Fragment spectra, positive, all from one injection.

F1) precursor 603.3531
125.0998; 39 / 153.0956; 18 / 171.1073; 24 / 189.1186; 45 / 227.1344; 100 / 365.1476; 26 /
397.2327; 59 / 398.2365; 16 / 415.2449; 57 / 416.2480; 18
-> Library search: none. No confident formula. RT = 5.8 min

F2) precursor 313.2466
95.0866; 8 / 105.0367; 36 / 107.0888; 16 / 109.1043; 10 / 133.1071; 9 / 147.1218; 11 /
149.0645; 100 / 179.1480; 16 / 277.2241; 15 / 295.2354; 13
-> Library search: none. No confident formula. Losses from the precursor: H2O to 295.2354, 2 H2O to 277.2241. Small ions: 95.0866 C7H11+. RT = 5.9 min

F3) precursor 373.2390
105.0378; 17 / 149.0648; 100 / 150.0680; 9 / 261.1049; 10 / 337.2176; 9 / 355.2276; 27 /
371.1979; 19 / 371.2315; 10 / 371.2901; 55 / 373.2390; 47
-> Ion formula probably C23H33O4+. Some main peaks are unassigned, so the spectrum may be mixed. RT = 6.2 min

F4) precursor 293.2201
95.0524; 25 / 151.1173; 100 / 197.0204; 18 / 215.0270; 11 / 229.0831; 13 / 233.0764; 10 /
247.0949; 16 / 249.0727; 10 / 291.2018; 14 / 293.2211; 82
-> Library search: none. No confident formula. RT = 6.3 min

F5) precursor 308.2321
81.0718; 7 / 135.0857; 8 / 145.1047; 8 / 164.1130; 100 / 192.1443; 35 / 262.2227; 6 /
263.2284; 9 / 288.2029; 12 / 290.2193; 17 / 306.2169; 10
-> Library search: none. No confident formula. Losses from the precursor: H2O to 290.2193. Small ions: 81.0718 C6H9+. RT = 6.3 min

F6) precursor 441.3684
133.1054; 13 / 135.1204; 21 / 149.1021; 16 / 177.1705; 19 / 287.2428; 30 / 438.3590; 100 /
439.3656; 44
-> Ion formula probably C30H49O2+. A better scan would help confirm this. RT = 8.9 min

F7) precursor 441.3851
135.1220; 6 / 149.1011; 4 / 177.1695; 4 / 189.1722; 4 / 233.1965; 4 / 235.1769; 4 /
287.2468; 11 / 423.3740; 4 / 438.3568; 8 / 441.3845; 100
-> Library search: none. No confident formula. Losses from the precursor: H2O to 423.3740. RT = 8.9 min

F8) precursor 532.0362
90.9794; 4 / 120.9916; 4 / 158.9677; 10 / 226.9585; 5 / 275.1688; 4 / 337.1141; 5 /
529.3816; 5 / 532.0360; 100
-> Likely inorganic or metal-containing ion. A better scan would help confirm this. (p = 0.61). RT = 9.7 min

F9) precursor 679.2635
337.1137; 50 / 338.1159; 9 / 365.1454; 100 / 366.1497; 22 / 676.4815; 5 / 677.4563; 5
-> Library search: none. Tentative formulas, best first: C37H40N2NaO9+, score 0.15. RT = 9.9 min

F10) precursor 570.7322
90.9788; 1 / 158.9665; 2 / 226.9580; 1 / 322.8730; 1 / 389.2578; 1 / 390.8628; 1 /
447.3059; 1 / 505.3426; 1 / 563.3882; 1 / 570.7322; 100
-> Likely inorganic or metal-containing ion. (p = 0.80). RT = 10.1 min

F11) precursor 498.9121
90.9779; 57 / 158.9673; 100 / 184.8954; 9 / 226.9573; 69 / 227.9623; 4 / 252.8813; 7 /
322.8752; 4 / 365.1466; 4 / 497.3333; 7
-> Likely inorganic or metal-containing ion. (p = 0.80). RT = 10.1 min

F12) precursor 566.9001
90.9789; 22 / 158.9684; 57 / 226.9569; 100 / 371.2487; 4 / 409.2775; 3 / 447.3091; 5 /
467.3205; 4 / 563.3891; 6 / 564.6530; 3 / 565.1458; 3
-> Likely inorganic or metal-containing ion. (p = 0.80). RT = 10.1 min

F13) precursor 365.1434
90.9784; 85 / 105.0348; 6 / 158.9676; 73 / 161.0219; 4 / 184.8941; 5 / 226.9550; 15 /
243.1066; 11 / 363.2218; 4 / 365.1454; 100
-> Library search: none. Tentative formulas, best first: C13H26NaO10+, score 0.09. RT = 10.3 min

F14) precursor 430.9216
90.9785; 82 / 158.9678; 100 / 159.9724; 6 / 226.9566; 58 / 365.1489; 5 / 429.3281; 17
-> Likely inorganic or metal-containing ion. (p = 0.80). RT = 10.5 min

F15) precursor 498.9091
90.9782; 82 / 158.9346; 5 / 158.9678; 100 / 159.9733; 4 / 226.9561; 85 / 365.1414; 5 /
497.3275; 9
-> Likely inorganic or metal-containing ion. (p = 0.80). RT = 10.6 min

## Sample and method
Species: Homo sapiens
Mass spectrometer: impact
Preparation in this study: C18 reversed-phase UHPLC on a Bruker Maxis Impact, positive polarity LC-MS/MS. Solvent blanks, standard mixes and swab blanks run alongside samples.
Sample: material: Urine; method: C18 RP-UHPLC, positive mode, Bruker Maxis Impact
Study: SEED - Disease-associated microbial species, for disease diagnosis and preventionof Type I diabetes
